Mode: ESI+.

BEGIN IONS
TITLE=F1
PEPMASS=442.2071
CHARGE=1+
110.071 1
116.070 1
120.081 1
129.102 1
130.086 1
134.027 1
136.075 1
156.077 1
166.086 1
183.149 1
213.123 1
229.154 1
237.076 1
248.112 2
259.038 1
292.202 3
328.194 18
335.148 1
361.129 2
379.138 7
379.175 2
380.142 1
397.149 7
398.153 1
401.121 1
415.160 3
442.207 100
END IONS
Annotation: Precursor loses C2H7N to 397.149. Small ions: 116.070 C5H10NO2+. No confident formula. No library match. Retention time: 2.0 min.

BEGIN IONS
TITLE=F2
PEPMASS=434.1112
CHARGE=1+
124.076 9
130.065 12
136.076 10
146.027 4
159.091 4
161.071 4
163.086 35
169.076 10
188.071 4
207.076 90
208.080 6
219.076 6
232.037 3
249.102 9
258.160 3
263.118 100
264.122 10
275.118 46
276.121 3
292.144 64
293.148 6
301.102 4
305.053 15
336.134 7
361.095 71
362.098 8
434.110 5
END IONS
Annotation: [M+H]+ of C19H20N3O7P; a weak lead is Cc1ncc(COP(=O)(O)O)c(C2NC(C(=O)O)Cc3c2[nH]c2ccccc32)c1O or something close to it. Estimated probability 0.50. Retention time: 2.0 min.
Peak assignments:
- 434.110 = C19H21N3O7P+ (precursor)
- 361.095 = C17H18N2O5P+
- 336.134 = C19H18N3O3+
- 305.053 = C10H14N2O7P+
- 292.144 = C18H18N3O+
- 275.118 = C18H15N2O+
- 263.118 = C17H15N2O+
- 249.102 = C16H13N2O+
- 219.076 = C11H11N2O3+
- 207.076 = C10H11N2O3+
- 188.071 = C11H10NO2+
- 169.076 = C11H9N2+
- 163.086 = C9H11N2O+
- 136.076 = C8H10NO+
- 130.065 = C9H8N+
- 124.076 = C7H10NO+
Possible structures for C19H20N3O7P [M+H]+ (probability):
- Cc1ncc(COP(=O)(O)O)c(C2NC(C(=O)O)Cc3c2[nH]c2ccccc32)c1O: 32%
- Cc1ncc(COP(=O)(O)O)c(C=NC(Cc2c[nH]c3ccccc23)C(=O)O)c1O: 15%
- other: 53%

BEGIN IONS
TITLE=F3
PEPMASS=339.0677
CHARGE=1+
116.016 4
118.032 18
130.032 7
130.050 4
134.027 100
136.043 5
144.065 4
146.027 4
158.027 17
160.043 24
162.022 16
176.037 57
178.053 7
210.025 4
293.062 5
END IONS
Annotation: Ion C11H19N2O6S2+, likely [M+H]+ of C11H18N2O6S2; structure open. Estimated probability 0.81. Retention time: 2.0 min.
Peak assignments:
- 293.062 = C10H17N2O4S2+
- 178.053 = C6H12NO3S+
- 176.037 = C6H10NO3S+
- 162.022 = C5H8NO3S+
- 160.043 = C6H10NO2S+
- 158.027 = C6H8NO2S+
- 144.065 = C6H10NO3+
- 136.043 = C4H10NO2S+
- 134.027 = C4H8NO2S+
- 130.032 = C5H8NOS+
- 118.032 = C4H8NOS+
- 116.016 = C4H6NOS+

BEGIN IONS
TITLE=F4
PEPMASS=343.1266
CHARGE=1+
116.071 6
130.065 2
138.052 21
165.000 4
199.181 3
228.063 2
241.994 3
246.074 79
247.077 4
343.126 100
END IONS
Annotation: Ion C16H20N2NaO5+, likely [M+Na]+ of C16H20N2O5; structure open. Estimated probability 0.73. Retention time: 2.1 min.
Peak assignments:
- 343.126 = C16H20N2NaO5+ (precursor)
- 246.074 = C11H13NNaO4+
- 138.052 = C5H9NNaO2+
- 116.071 = C5H10NO2+
Possible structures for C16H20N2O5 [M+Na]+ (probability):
- Z-ala-pro-oh, CC(NC(=O)OCc1ccccc1)C(=O)N1CCCC1C(=O)O: 19%
- other: 81%

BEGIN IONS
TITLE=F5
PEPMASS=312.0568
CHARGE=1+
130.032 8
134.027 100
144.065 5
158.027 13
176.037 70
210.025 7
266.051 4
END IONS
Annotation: Formula candidates: C10H18NO6S2+ (score 0.62, explains 86%); C12H15N3O3PS+ (score 0.25, explains 88%). Top candidate: [M+H]+ of C10H17NO6S2. Assuming C10H18NO6S2+: assigned ions: 210.025 C6H12NO3S2+, 176.037 C6H10NO3S+, 158.027 C6H8NO2S+, 144.065 C6H10NO3+, 134.027 C4H8NO2S+, 130.032 C5H8NOS+. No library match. Retention time: 2.1 min.

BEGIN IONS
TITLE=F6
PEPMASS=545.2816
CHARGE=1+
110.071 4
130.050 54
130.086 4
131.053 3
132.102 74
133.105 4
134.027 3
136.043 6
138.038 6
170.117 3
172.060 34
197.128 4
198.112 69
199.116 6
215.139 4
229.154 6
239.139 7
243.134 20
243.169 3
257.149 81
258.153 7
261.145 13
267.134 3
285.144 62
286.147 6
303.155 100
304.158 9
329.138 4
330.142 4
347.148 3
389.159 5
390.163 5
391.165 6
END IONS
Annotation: Best ion formula, uncertain: C24H41N4O10+. Estimated probability 0.77. Retention time: 2.2 min.
Peak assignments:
- 389.159 = C21H25O7+
- 303.155 = C13H23N2O6+
- 285.144 = C13H21N2O5+
- 261.145 = C11H21N2O5+
- 257.149 = C12H21N2O4+
- 243.134 = C11H19N2O4+
- 239.139 = C12H19N2O3+
- 229.154 = C11H21N2O3+
- 198.112 = C10H16NO3+
- 172.060 = C7H10NO4+
- 132.102 = C6H14NO2+
- 130.050 = C5H8NO3+

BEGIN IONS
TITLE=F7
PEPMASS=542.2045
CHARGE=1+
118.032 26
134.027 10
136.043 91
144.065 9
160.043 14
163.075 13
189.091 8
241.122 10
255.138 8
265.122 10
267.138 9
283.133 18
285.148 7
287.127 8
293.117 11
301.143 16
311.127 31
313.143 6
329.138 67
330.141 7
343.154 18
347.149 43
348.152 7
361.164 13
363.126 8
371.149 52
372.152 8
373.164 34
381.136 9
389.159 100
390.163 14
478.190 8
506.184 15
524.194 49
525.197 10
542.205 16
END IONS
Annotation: Precursor loses H2O to 524.194, 2 H2O to 506.184. Formula candidates: C25H36NO10S+ (score 0.80, explains 93%). Assuming C25H36NO10S+: assigned ions: 524.194 C25H34NO9S+, 506.184 C25H32NO8S+, 478.190 C24H32NO7S+, 389.159 C21H25O7+, 381.136 C19H25O6S+, 373.164 C21H25O6+, 371.149 C21H23O6+, 361.164 C20H25O6+, 347.149 C19H23O6+, 343.154 C20H23O5+, 329.138 C19H21O5+, 313.143 C19H21O4+, 311.127 C19H19O4+, 301.143 C18H21O4+, 293.117 C19H17O3+, 287.127 C17H19O4+, 285.148 C18H21O3+, 283.133 C18H19O3+, 267.138 C18H19O2+, 265.122 C18H17O2+, 255.138 C17H19O2+, 241.122 C16H17O2+, 189.091 C12H13O2+, 163.075 C10H11O2+, 160.043 C6H10NO2S+, 144.065 C6H10NO3+, 136.043 C4H10NO2S+, 134.027 C4H8NO2S+, 118.032 C4H8NOS+. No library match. Retention time: 2.2 min.

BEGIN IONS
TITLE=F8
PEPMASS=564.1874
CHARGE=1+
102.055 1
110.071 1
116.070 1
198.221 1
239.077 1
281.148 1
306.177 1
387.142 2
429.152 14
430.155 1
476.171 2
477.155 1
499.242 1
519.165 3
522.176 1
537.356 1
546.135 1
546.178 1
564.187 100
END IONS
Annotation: Precursor loses H2O to 546.178, CH3NO to 519.165. Small ions: 116.070 C5H10NO2+, 110.071 C5H8N3+. No confident formula. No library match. Retention time: 2.2 min.

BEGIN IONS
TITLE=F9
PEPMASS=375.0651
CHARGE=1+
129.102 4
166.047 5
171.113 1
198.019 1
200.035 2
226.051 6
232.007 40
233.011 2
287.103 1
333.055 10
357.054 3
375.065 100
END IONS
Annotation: Best ion formula, uncertain: C12H20N2NaO6S2+. Class: Carboxylic acids and derivatives. Estimated probability 0.60. Retention time: 2.2 min.
Peak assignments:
- 375.065 = C12H20N2NaO6S2+ (precursor)
- 357.054 = C12H18N2NaO5S2+
- 333.055 = C10H18N2NaO5S2+
- 232.007 = C6H11NNaO3S2+
- 226.051 = C8H13NNaO3S+
- 166.047 = C6H9NNaO3+
- 129.102 = C6H13N2O+
Possible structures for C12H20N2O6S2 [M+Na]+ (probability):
- COC(=O)C(CSSCC(NC(C)=O)C(=O)OC)NC(C)=O: 20%
- other: 80%

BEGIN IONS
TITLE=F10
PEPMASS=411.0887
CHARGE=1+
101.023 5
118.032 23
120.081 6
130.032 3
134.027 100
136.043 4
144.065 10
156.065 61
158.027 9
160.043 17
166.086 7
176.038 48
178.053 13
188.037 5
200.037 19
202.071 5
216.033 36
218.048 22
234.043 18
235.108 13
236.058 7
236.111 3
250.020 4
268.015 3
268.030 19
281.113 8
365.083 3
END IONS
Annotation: Formula candidates: C14H23N2O8S2+ (score 0.78, explains 100%). Top candidate: [M+H]+ of C14H22N2O8S2. Assuming C14H23N2O8S2+: main product ions: 281.113 C13H17N2O5+, 268.030 C8H14NO5S2+, 250.020 C8H12NO4S2+, 236.058 C8H14NO5S+, 235.108 C12H15N2O3+, 234.043 C8H12NO5S+, 218.048 C8H12NO4S+, 216.033 C8H10NO4S+, 202.071 C8H12NO5+, 200.037 C8H10NO3S+, 188.037 C7H10NO3S+, 178.053 C6H12NO3S+, 176.038 C6H10NO3S+, 166.086 C9H12NO2+, 160.043 C6H10NO2S+, 158.027 C6H8NO2S+, 156.065 C7H10NO3+, 144.065 C6H10NO3+, 136.043 C4H10NO2S+, 134.027 C4H8NO2S+, 120.081 C8H10N+, 118.032 C4H8NOS+, 101.023 C4H5O3+. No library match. Retention time: 2.3 min.

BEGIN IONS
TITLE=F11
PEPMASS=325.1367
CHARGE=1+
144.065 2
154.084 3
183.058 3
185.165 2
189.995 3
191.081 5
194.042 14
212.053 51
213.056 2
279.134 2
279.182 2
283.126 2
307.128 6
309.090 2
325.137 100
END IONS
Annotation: Ion C13H22N2NaO6+, likely [M+Na]+ of C13H22N2O6; structure open. This scan alone may not settle the call. Estimated probability 0.80. Retention time: 2.3 min.
Peak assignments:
- 325.137 = C13H22N2NaO6+ (precursor)
- 307.128 = C13H20N2NaO5+
- 212.053 = C7H11NNaO5+
- 194.042 = C7H9NNaO4+
- 191.081 = C10H11N2O2+
- 185.165 = C10H21N2O+
- 154.084 = C6H13NNaO2+

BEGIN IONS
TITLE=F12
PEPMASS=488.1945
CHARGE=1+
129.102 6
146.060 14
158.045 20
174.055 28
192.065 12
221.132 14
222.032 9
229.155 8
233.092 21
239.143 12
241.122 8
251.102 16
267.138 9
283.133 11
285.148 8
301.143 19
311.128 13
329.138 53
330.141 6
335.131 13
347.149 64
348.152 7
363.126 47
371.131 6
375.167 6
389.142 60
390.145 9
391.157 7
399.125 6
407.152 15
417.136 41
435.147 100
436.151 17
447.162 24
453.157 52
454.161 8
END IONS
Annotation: Best ion formula, uncertain: C22H34NO9S+. Estimated probability 0.58. Retention time: 2.4 min.
Peak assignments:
- 453.157 = C22H29O8S+
- 435.147 = C22H27O7S+
- 417.136 = C22H25O6S+
- 407.152 = C21H27O6S+
- 399.125 = C22H23O5S+
- 391.157 = C21H27O5S+
- 389.142 = C21H25O5S+
- 371.131 = C21H23O4S+
- 347.149 = C19H23O6+
- 335.131 = C18H23O4S+
- 329.138 = C19H21O5+
- 311.128 = C19H19O4+
- 301.143 = C18H21O4+
- 285.148 = C18H21O3+
- 267.138 = C18H19O2+
- 241.122 = C16H17O2+
- 239.143 = C17H19O+
- 221.132 = C17H17+
- 192.065 = C10H10NO3+
- 174.055 = C10H8NO2+
- 158.045 = C6H8NO4+
- 146.060 = C9H8NO+

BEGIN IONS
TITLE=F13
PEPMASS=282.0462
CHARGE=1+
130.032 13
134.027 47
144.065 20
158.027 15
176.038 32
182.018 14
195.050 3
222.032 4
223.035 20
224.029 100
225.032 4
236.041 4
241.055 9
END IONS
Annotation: Formula candidates: C11H13N3O2PS+ (score 0.13, explains 75%). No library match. Retention time: 2.4 min.

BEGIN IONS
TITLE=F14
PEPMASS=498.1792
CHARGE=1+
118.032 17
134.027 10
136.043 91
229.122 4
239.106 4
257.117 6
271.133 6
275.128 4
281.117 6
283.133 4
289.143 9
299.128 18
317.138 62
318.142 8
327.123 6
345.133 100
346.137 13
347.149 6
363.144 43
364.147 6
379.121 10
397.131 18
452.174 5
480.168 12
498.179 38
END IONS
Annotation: Ion C23H32NO9S+, likely [M+H]+ of C23H31NO9S; structure open. Estimated probability 0.86. Retention time: 2.4 min.
Peak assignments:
- 498.179 = C23H32NO9S+ (precursor)
- 480.168 = C23H30NO8S+
- 452.174 = C22H30NO7S+
- 397.131 = C19H25O7S+
- 379.121 = C19H23O6S+
- 347.149 = C19H23O6+
- 327.123 = C19H19O5+
- 299.128 = C18H19O4+
- 289.143 = C17H21O4+
- 281.117 = C18H17O3+
- 271.133 = C17H19O3+
- 257.117 = C16H17O3+
- 136.043 = C4H10NO2S+
- 134.027 = C4H8NO2S+
- 118.032 = C4H8NOS+

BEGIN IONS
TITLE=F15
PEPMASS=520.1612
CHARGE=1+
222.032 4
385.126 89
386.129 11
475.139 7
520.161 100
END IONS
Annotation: Ion C23H31NNaO9S+, likely [M+Na]+ of C23H31NO9S; structure open. Another ion of the same compound would help confirm this. Estimated probability 0.80. Retention time: 2.4 min.
Peak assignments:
- 520.161 = C23H31NNaO9S+ (precursor)
- 475.139 = C22H28NaO8S+
- 385.126 = C19H22NaO7+

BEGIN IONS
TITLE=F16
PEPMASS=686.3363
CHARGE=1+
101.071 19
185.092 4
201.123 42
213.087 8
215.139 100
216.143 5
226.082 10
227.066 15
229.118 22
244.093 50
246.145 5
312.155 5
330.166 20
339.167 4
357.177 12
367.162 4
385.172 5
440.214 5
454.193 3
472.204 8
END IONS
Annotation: Best ion formula, uncertain: C29H48N7O12+. Estimated probability 0.63. Retention time: 2.5 min.
Peak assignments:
- 472.204 = C19H30N5O9+
- 312.155 = C14H22N3O5+
- 246.145 = C10H20N3O4+
- 229.118 = C10H17N2O4+
- 227.066 = C9H11N2O5+
- 226.082 = C9H12N3O4+
- 215.139 = C10H19N2O3+
- 213.087 = C9H13N2O4+
- 201.123 = C9H17N2O3+
- 185.092 = C8H13N2O3+
- 101.071 = C4H9N2O+
Possible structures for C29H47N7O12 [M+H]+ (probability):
- CC(C)CC(NC(=O)C(CCC(=O)O)NC(=O)C(N)CC(N)=O)C(=O)NC(CC(=O)O)C(=O)NC(C(=O)N1CCCC1C(=O)O)C(C)C (in silico): 11%
- other: 89%

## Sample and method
Source: Streptomyces sp.
Mass spectrometer: Q Exactive
Sample: medium: ISP-2 agar; method: C18 reversed phase, positive mode DDA, Q Exactive; extract: methanol; material: culture extract; time: 14 days
Data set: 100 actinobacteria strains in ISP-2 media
